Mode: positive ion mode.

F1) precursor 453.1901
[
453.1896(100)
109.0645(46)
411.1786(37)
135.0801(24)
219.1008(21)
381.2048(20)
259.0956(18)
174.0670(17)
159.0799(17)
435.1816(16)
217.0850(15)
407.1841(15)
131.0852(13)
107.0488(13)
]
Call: C26H29O7+; most likely C26H28O7 as [M+H]+. No structure assigned. Elutes at 4.0 min.
Peak assignments: 107.0488: C7H7O+; 109.0645: C7H9O+; 131.0852: C10H11+; 135.0801: C9H11O+; 159.0799: C11H11O+; 174.0670: C11H10O2+•; 217.0850: C13H13O3+; 219.1008: C13H15O3+; 259.0956: C15H15O4+; 381.2048: C24H29O4+; 407.1841: C25H27O5+; 411.1786: C24H27O6+; 453.1896: precursor

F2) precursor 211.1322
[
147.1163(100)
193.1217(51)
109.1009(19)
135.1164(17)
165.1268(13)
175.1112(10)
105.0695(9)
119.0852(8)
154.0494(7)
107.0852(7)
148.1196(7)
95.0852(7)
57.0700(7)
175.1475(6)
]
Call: C12H19O3+; most likely C12H18O3 as [M+H]+. No structure assigned. This scan alone may not settle the call. Elutes at 4.0 min.
Peak assignments: 57.0700: C4H9+; 95.0852: C7H11+; 105.0695: C8H9+; 107.0852: C8H11+; 109.1009: C8H13+; 119.0852: C9H11+; 135.1164: C10H15+; 147.1163: C11H15+; 165.1268: C11H17O+; 175.1112: C12H15O+; 193.1217: C12H17O2+
Candidates for C12H18O3 [M+H]+, with the chance of each: Jasmonic acid, CCC=CCC1C(=O)CCC1CC(=O)O (0.15); other (0.85)

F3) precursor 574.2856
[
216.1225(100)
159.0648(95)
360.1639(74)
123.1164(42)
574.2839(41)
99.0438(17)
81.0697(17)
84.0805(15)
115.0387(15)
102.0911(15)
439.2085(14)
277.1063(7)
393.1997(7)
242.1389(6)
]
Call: Ion formula probably C27H44NO12+. Elutes at 4.0 min.
Peak assignments: 81.0697: C6H9+; 84.0805: C5H10N+; 99.0438: C5H7O2+; 102.0911: C5H12NO+; 115.0387: C5H7O3+; 123.1164: C9H15+; 159.0648: C7H11O4+; 216.1225: C10H18NO4+; 242.1389: C12H20NO4+; 277.1063: C15H17O5+; 360.1639: C16H26NO8+; 574.2839: precursor

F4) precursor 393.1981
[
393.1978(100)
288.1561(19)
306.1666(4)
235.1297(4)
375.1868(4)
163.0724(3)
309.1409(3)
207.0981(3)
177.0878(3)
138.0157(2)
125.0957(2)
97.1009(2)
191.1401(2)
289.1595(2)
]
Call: Ion formula probably C18H30N2NaO6+. Elutes at 4.0 min.
Peak assignments: 97.1009: C7H13+; 125.0957: C8H13O+; 138.0157: C4H5NNaO3+; 163.0724: C8H12NaO2+; 177.0878: C9H14NaO2+; 191.1401: C11H20NaO+; 207.0981: C10H16NaO3+; 235.1297: C12H20NaO3+; 288.1561: C15H23NNaO3+; 306.1666: C15H25NNaO4+; 309.1409: C13H22N2NaO5+; 375.1868: C18H28N2NaO5+; 393.1978: precursor

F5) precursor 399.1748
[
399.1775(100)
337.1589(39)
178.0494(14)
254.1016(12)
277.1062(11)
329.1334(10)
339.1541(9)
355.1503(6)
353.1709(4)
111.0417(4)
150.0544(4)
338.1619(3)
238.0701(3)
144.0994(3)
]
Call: Losses from the precursor: C2H4O2 to 339.1541. Ranked ion formulas (unconfirmed): C18H27N2O8+ 0.86. The first would be C18H26N2O8 as [M+H]+. Under C18H27N2O8+: fragments: 355.1503 C16H23N2O7+, 353.1709 C17H25N2O6+, 339.1541 C16H23N2O6+, 329.1334 C14H21N2O7+, 277.1062 C15H17O5+, 254.1016 C12H16NO5+, 238.0701 C11H12NO5+, 178.0494 C9H8NO3+, 150.0544 C8H8NO2+. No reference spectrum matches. Elutes at 4.0 min.

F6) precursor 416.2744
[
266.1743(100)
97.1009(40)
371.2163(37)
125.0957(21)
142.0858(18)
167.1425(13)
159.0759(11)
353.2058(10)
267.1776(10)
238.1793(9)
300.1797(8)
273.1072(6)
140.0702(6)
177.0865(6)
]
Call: Losses from the precursor: C2H7N to 371.2163. Small ions: 167.1425 C11H19O+, 159.0759 C6H11N2O3+, 142.0858 C7H12NO2+, 140.0702 C7H10NO2+, 125.0957 C8H13O+, 97.1009 C7H13+. Ranked ion formulas (unconfirmed): C20H38N3O6+ 0.48. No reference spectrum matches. Elutes at 4.0 min.

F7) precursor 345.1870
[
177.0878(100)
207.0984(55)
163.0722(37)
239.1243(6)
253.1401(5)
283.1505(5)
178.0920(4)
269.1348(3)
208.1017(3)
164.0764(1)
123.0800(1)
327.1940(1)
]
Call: Ion formula probably C13H25N6O5+. This ion alone may not settle the call. Elutes at 4.0 min.
Peak assignments: 163.0722: C6H7N6+; 177.0878: C7H9N6+; 239.1243: C9H15N6O2+; 253.1401: C10H17N6O2+; 283.1505: C11H19N6O3+

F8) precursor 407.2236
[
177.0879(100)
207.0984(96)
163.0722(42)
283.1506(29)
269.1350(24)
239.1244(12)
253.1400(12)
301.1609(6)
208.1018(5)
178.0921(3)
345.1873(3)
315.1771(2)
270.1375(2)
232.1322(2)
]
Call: C15H31N6O7+; most likely C15H30N6O7 as [M+H]+. No structure assigned. Elutes at 4.0 min.
Peak assignments: 163.0722: C6H7N6+; 177.0879: C7H9N6+; 207.0984: C8H11N6O+; 301.1609: C11H21N6O4+
Candidates for C15H30N6O7 [M+H]+, with the chance of each: COCOCN(COC)c1nc(N(CO)COC)nc(N(COC)COC)n1 (0.49); other (0.51)

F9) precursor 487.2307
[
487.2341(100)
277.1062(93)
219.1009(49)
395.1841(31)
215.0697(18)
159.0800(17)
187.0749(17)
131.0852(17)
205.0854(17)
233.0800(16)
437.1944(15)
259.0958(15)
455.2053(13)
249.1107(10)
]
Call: Losses from the precursor: CH4O to 455.2053. Ranked ion formulas (unconfirmed): C27H35O8+ 0.85. Under C27H35O8+: fragment formulas: 455.2053 C26H31O7+, 437.1944 C26H29O6+, 395.1841 C24H27O5+, 277.1062 C15H17O5+, 259.0958 C15H15O4+, 249.1107 C14H17O4+, 233.0800 C13H13O4+, 219.1009 C13H15O3+, 215.0697 C13H11O3+, 205.0854 C12H13O3+, 187.0749 C12H11O2+, 159.0800 C11H11O+, 131.0852 C10H11+. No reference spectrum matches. Elutes at 4.1 min.

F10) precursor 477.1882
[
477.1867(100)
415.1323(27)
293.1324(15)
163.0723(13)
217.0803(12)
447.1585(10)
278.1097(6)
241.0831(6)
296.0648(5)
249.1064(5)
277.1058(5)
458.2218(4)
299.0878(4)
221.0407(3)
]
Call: Ion formula probably C26H30NaO7+. This ion alone may not settle the call. Elutes at 4.1 min.

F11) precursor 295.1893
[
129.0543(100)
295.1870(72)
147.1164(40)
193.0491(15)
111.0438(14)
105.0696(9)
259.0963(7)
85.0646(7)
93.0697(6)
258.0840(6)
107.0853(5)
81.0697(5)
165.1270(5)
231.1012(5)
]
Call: Ranked ion formulas (unconfirmed): C17H27O4+ 0.88. The first would be C17H26O4 as [M+H]+. Under C17H27O4+: fragments: 165.1270 C11H17O+, 147.1164 C11H15+, 129.0543 C6H9O3+, 111.0438 C6H7O2+, 107.0853 C8H11+, 105.0696 C8H9+, 93.0697 C7H9+, 85.0646 C5H9O+, 81.0697 C6H9+. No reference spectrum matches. Elutes at 4.1 min.

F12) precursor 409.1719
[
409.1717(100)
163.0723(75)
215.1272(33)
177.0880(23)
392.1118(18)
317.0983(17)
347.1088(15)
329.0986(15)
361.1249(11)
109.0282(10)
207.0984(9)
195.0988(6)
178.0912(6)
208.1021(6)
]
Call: Ion formula probably C18H30KN2O6+. This ion alone may not settle the call. Elutes at 4.1 min.

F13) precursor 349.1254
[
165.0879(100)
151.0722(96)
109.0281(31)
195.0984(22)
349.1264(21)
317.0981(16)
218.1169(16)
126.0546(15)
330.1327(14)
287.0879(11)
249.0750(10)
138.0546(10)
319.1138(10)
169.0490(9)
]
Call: Small ions: 169.0490 C8H9O4+, 138.0546 C7H8NO2+, 126.0546 C6H8NO2+, 109.0281 C6H5O2+. Ranked ion formulas (unconfirmed): C16H22NaO7+ 0.09. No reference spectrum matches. Elutes at 4.1 min.

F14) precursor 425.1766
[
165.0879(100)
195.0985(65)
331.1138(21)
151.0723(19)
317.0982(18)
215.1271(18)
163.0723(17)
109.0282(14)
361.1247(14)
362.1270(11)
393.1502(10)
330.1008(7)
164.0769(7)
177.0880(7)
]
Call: Ion formula probably C19H30NaO9+. This ion alone may not settle the call. Elutes at 4.1 min.
Peak assignments: 109.0282: C6H5O2+; 151.0723: C7H12NaO2+; 163.0723: C8H12NaO2+; 165.0879: C8H14NaO2+; 177.0880: C9H14NaO2+; 195.0985: C9H16NaO3+; 215.1271: C11H19O4+; 393.1502: C18H26NaO8+

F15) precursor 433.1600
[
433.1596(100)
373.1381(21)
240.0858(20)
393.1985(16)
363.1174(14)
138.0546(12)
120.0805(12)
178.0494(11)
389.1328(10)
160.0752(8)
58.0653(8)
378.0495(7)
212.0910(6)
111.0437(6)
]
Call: Losses from the precursor: C2H4O2 to 373.1381. Small ions: 138.0546 C7H8NO2+, 120.0805 C8H10N+, 111.0437 C6H7O2+, 58.0653 C3H8N+. Formula: undetermined. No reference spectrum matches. Elutes at 4.1 min.

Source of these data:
Organism or sample type: Alternaria
Acquired on: Q Exactive
This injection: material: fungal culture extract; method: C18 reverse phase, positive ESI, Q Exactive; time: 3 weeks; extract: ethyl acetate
Study: Chemical and Genetic Fungal Diversity
Keywords: LCMS, ALTERNARIA
Accession: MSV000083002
